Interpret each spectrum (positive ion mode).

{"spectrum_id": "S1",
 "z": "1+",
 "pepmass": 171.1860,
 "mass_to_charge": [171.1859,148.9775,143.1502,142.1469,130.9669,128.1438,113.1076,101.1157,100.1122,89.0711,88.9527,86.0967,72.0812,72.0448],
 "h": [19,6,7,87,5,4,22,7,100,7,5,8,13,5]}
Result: Likely formula C10H22N2 ([M+H]+, ion C10H23N2+). RT = 3.1 min.
Structure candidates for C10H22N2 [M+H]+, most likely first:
  N,N,N',N'-tetraethylethene-1,2-diamine, CCN(C=CN(CC)CC)CC (0.17)
  something else (0.83)
Annotated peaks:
  72.0812 C4H10N+
  86.0967 C5H12N+
  100.1122 C6H14N+
  113.1076 C6H13N2+
  128.1438 C8H18N+
  171.1859 C10H23N2+ (precursor)

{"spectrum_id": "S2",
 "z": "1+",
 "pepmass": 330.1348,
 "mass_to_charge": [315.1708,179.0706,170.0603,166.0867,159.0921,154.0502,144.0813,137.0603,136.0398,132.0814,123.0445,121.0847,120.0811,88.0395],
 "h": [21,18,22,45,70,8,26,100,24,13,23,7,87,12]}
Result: Likely formula C18H19NO5 ([M+H]+, ion C18H20NO5+). RT = 3.2 min.
Structure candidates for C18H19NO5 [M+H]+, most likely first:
  O=C(CCc1ccc(O)c(O)c1)NC(Cc1ccccc1)C(=O)O (in silico) (0.07)
  COc1cc(CC(=O)NC(Cc2ccccc2)C(=O)O)ccc1O (0.05)
  COc1ccc(OCC(=O)NC(Cc2ccccc2)C(=O)O)cc1 (0.04)
  something else (0.84)
Annotated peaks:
  88.0395 C3H6NO2+
  120.0811 C8H10N+
  123.0445 C7H7O2+
  132.0814 C9H10N+
  136.0398 C7H6NO2+
  137.0603 C8H9O2+
  144.0813 C10H10N+
  154.0502 C7H8NO3+
  166.0867 C9H12NO2+
  170.0603 C11H8NO+
  179.0706 C10H11O3+

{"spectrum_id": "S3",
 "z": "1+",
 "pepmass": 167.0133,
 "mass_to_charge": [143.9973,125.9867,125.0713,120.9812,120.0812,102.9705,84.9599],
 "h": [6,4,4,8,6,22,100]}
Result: Reads as inorganic or metal-containing ion. RT = 2.9 min

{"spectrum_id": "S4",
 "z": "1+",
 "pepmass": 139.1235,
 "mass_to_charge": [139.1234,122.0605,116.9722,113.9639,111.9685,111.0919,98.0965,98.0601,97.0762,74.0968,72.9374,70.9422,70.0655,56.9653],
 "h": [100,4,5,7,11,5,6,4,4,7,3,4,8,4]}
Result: Tentative composition C8H15N2+. This scan alone may not settle the call. RT = 3.3 min

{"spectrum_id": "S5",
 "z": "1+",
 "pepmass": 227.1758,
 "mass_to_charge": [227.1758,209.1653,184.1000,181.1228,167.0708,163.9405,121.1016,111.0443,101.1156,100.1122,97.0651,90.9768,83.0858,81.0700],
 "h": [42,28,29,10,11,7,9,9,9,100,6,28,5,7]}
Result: Tentative composition C12H23N2O2+. RT = 3.3 min.
Annotated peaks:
  81.0700 C6H9+
  83.0858 C6H11+
  97.0651 C6H9O+
  100.1122 C6H14N+
  111.0443 C6H7O2+
  121.1016 C9H13+
  181.1228 C11H17O2+
  209.1653 C12H21N2O+
  227.1758 C12H23N2O2+ (precursor)

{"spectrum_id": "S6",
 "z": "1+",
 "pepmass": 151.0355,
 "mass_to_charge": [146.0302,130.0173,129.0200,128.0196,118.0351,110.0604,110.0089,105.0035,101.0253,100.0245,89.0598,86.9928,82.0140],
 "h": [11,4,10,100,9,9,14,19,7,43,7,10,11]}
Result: Probably not a sample metabolite as such: magnesium adduct ion, MgC5H7N2O2+. RT = 3.4 min

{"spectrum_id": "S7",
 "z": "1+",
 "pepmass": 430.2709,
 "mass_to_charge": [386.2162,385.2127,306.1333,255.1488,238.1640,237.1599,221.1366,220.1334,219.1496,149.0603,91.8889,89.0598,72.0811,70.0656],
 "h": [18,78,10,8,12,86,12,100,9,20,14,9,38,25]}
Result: Precursor loses C2H7N to 385.2127. Ranked ion formulas (unconfirmed): C24H36N3O4+ 0.51. Top candidate: [M+H]+ of C24H35N3O4. Under C24H36N3O4+: fragments: 385.2127 C22H29N2O4+, 255.1488 C16H19N2O+, 237.1599 C13H21N2O2+, 220.1334 C13H18NO2+, 219.1496 C13H19N2O+, 149.0603 C9H9O2+, 72.0811 C4H10N+, 70.0656 C4H8N+. RT = 3.3 min

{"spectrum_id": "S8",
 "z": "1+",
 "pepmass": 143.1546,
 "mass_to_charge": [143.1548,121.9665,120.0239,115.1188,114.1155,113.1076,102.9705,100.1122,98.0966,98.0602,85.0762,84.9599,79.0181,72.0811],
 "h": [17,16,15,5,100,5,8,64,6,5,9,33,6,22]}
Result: Likely formula C8H18N2 ([M+H]+, ion C8H19N2+). RT = 3.4 min.
Annotated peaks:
  72.0811 C4H10N+
  85.0762 C4H9N2+
  98.0966 C6H12N+
  100.1122 C6H14N+
  113.1076 C6H13N2+
  143.1548 C8H19N2+ (precursor)

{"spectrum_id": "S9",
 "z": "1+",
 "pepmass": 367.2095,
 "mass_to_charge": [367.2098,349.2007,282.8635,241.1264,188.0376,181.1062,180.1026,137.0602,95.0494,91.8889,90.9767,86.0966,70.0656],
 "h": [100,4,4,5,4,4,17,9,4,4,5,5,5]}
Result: Small ions: 137.0602 C8H9O2+, 95.0494 C6H7O+, 86.0966 C5H12N+, 70.0656 C4H8N+. Commonly read as 86.0966 (leucine or isoleucine immonium), 70.0656 (proline immonium), though other structures fit. RT = 3.2 min

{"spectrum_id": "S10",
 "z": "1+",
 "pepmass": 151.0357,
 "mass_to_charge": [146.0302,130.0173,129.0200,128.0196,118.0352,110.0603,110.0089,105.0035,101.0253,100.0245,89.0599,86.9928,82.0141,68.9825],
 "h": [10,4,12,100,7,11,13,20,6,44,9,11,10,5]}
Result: Probably not a sample metabolite as such: magnesium adduct ion, MgC5H7N2O2+. RT = 3.1 min

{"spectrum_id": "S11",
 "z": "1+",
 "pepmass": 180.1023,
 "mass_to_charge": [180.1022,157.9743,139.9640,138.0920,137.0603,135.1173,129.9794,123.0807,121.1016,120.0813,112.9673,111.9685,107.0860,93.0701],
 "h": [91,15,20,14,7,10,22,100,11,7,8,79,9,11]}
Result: Ion formula C10H14NO2+; adduct and structure open. RT = 3.4 min

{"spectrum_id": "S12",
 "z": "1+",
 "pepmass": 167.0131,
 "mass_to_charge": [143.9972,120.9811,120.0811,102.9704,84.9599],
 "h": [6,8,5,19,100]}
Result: Reads as inorganic or metal-containing ion. RT = 3.4 min

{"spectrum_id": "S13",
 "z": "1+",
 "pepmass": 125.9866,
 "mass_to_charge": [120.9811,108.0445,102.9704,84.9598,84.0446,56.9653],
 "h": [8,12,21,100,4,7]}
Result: Probably not a sample metabolite as such: calcium adduct ion, CaC3H4NO2+. RT = 3.5 min

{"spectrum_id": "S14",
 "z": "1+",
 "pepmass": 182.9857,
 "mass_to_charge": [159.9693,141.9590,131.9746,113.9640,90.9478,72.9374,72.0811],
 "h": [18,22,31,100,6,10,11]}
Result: Reads as inorganic or metal-containing ion. RT = 3.2 min

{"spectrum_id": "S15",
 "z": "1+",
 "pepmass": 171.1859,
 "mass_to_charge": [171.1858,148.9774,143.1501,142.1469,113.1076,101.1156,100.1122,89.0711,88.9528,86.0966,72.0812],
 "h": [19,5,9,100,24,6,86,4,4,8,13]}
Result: Likely formula C10H22N2 ([M+H]+, ion C10H23N2+). RT = 3.5 min.
Structure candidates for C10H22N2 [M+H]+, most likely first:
  N,N,N',N'-tetraethylethene-1,2-diamine, CCN(C=CN(CC)CC)CC (0.17)
  something else (0.83)
Annotated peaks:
  72.0812 C4H10N+
  86.0966 C5H12N+
  100.1122 C6H14N+
  113.1076 C6H13N2+
  171.1858 C10H23N2+ (precursor)

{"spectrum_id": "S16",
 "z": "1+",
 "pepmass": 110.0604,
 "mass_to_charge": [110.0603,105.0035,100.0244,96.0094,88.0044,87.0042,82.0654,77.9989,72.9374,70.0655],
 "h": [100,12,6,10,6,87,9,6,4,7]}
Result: Tentative composition C6H8NO+. May be an in-source fragment. RT = 3.0 min

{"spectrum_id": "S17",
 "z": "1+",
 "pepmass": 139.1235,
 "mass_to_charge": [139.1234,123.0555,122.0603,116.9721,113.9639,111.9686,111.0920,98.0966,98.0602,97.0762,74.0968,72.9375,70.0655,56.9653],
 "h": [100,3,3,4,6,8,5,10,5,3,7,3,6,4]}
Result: Tentative composition C8H15N2+. The call may need more than this one scan. RT = 3.4 min

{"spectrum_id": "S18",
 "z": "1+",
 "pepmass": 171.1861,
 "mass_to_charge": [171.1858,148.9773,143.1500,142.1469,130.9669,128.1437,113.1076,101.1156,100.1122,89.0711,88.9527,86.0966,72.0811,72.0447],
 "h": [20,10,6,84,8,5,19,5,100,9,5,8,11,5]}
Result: Likely formula C10H22N2 ([M+H]+, ion C10H23N2+). RT = 2.9 min.
Structure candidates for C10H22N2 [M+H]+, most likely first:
  N,N,N',N'-tetraethylethene-1,2-diamine, CCN(C=CN(CC)CC)CC (0.17)
  something else (0.83)
Annotated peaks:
  72.0811 C4H10N+
  86.0966 C5H12N+
  100.1122 C6H14N+
  113.1076 C6H13N2+
  128.1437 C8H18N+
  171.1858 C10H23N2+ (precursor)

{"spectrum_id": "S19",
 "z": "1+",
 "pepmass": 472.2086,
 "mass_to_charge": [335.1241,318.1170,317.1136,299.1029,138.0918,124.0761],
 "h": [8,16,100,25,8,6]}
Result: Tentative composition C24H30N3O7+. RT = 2.9 min.
Annotated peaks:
  124.0761 C7H10NO+
  138.0918 C8H12NO+
  299.1029 C16H15N2O4+
  317.1136 C16H17N2O5+
  335.1241 C16H19N2O6+

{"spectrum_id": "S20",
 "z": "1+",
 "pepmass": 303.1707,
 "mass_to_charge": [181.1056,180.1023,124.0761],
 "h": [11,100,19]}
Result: Tentative composition C17H23N2O3+. RT = 3.5 min.
Annotated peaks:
  124.0761 C7H10NO+
  180.1023 C10H14NO2+

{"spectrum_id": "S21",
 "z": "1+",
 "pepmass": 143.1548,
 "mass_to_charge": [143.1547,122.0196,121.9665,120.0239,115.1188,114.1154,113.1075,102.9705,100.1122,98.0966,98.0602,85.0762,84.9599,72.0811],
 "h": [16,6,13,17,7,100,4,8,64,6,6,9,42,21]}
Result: Likely formula C8H18N2 ([M+H]+, ion C8H19N2+). RT = 3.0 min.
Annotated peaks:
  72.0811 C4H10N+
  85.0762 C4H9N2+
  98.0966 C6H12N+
  100.1122 C6H14N+
  113.1075 C6H13N2+
  143.1547 C8H19N2+ (precursor)

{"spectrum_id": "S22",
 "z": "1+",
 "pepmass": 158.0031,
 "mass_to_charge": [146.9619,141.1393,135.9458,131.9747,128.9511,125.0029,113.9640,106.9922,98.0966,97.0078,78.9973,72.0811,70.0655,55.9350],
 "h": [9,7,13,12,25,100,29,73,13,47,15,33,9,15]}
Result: Unassigned. RT = 3.3 min

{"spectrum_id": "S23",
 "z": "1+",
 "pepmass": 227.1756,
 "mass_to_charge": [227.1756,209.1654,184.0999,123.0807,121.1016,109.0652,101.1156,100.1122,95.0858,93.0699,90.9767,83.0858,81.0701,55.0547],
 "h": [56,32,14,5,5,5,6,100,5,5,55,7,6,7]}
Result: Likely formula C12H22N2O2 ([M+H]+, ion C12H23N2O2+). RT = 3.5 min.
Structure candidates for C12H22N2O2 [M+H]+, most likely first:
  1,8-diazacyclotetradecane-2,7-dione, O=C1CCCCC(=O)NCCCCCCN1 (0.58)
  something else (0.42)
Annotated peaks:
  55.0547 C4H7+
  81.0701 C6H9+
  83.0858 C6H11+
  93.0699 C7H9+
  95.0858 C7H11+
  100.1122 C6H14N+
  109.0652 C7H9O+
  121.1016 C9H13+
  123.0807 C8H11O+
  209.1654 C12H21N2O+
  227.1756 C12H23N2O2+ (precursor)

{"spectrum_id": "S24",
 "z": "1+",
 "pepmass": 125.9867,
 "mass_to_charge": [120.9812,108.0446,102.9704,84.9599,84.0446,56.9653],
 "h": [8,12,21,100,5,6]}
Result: Probably not a sample metabolite as such: calcium adduct ion, CaC3H4NO2+. RT = 3.0 min

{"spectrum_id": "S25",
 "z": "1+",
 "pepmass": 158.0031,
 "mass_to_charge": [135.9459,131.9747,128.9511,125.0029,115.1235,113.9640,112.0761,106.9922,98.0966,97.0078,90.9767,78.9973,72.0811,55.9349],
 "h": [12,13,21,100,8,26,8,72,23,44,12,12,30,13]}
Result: Not annotated. RT = 3.6 min

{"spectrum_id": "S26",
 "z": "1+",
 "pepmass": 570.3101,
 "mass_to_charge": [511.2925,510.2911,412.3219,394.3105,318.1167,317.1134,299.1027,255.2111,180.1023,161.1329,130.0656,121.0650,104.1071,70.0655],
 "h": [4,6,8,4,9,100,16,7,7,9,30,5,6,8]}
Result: Tentative composition C29H48NO8S+. RT = 3.4 min.
Annotated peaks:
  70.0655 C4H8N+
  104.1071 C5H14NO+
  121.0650 C8H9O+
  130.0656 C9H8N+
  161.1329 C12H17+
  180.1023 C10H14NO2+
  255.2111 C19H27+
  394.3105 C27H40NO+
  412.3219 C27H42NO2+
  510.2911 C27H44NO6S+

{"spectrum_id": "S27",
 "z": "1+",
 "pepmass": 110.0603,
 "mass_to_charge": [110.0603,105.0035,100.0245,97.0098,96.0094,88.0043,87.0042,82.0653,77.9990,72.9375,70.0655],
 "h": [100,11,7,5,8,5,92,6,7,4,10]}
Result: Tentative composition C6H8NO+. May be an in-source fragment. RT = 3.5 min

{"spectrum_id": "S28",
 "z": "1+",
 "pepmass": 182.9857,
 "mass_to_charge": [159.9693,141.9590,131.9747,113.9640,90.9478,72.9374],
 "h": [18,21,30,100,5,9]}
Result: Reads as inorganic or metal-containing ion. RT = 3.4 min

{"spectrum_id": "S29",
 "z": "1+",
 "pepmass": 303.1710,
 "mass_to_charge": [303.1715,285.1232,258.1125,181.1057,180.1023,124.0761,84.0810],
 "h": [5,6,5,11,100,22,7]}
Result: Tentative composition C17H23N2O3+. RT = 2.9 min.
Annotated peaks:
  84.0810 C5H10N+
  124.0761 C7H10NO+
  180.1023 C10H14NO2+
  258.1125 C15H16NO3+
  303.1715 C17H23N2O3+ (precursor)

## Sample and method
Source: Homo sapiens
MS platform: Q Exactive
Preparation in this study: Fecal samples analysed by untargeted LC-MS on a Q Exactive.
Clinical group: inflammatory bowel disease
Material: feces
Project: IBD Stool Samples Metabolomics
